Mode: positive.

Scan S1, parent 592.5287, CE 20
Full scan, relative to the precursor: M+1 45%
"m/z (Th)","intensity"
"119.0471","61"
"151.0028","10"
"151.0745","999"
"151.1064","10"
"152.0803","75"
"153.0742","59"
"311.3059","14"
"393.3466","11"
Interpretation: Ion formula probably C37H70NO4+. Likely class: Phenols. Estimated probability 0.54. tR 6.0 min.
Chance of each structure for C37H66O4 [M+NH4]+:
- 2-(4-hydroxy-3-methoxyphenyl)ethyl octacosanoate, CCCCCCCCCCCCCCCCCCCCCCCCCCCC(=O)OCCc1ccc(O)c(OC)c1, p=0.13
- something else, p=0.87
Peak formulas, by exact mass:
- 151.0745 C9H11O2+

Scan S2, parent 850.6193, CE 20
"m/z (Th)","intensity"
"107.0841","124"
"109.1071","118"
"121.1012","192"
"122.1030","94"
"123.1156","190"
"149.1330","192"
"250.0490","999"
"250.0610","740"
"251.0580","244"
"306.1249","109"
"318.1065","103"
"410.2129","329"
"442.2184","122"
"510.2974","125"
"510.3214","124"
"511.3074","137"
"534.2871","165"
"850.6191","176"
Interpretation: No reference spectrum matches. Formula: undetermined. Low-mass fragments fit 149.1330 C11H17+. tR 6.7 min.

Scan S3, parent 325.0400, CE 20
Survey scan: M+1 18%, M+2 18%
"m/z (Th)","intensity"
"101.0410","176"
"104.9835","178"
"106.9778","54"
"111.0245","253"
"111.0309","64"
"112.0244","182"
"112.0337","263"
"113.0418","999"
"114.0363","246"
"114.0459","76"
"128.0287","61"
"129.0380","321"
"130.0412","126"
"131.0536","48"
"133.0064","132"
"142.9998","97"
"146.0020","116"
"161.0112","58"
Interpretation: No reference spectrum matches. Formula candidates: C13H14N2O4PS+ (94% of fragment height). tR 0.4 min.

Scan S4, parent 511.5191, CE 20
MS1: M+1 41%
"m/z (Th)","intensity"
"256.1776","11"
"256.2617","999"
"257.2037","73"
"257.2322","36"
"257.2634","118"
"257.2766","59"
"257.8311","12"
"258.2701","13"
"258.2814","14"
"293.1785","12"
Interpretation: [2M+H]+ of C16H33NO; a weak lead is N,N-dimethyltetradecanamide, CCCCCCCCCCCCCC(=O)N(C)C or something close to it. Another ion of the same compound would help confirm this. Estimated probability 0.60. tR 2.4 min.
Peak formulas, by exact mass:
- 256.2617 C16H34NO+

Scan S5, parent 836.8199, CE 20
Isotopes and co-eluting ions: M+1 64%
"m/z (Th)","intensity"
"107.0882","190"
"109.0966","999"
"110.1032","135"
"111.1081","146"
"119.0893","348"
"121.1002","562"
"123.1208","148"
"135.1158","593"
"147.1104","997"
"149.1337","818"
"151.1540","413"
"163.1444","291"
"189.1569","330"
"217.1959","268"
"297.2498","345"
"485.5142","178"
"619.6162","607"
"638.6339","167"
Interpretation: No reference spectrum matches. Formula: undetermined. Low-mass fragments fit 149.1337 C11H17+. tR 10.2 min.

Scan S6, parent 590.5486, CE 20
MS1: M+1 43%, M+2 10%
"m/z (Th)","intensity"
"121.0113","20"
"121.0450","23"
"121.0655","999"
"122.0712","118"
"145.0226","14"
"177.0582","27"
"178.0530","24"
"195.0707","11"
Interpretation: [M+NH4]+ of C38H68O3; a weak lead is 2(4-hydroxyphenyl)ethyl triacontanoate, CCCCCCCCCCCCCCCCCCCCCCCCCCCCCC(=O)OCCc1ccc(O)cc1 or something close to it. Estimated probability 0.60. tR 6.5 min.
Chance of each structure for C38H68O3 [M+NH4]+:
- 2(4-hydroxyphenyl)ethyl triacontanoate, CCCCCCCCCCCCCCCCCCCCCCCCCCCCCC(=O)OCCc1ccc(O)cc1, p=0.60
- something else, p=0.40
Peak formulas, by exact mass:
- 121.0655 C8H9O+

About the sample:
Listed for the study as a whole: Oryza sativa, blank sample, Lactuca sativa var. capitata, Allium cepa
Mass spectrometer: Waters Xevo G2 Q-Tof
Sample: cultivar: Fresh red; tissue: leaf, stem; growth med: soil (promix and vermiculite); organism: Allium cepa
Title: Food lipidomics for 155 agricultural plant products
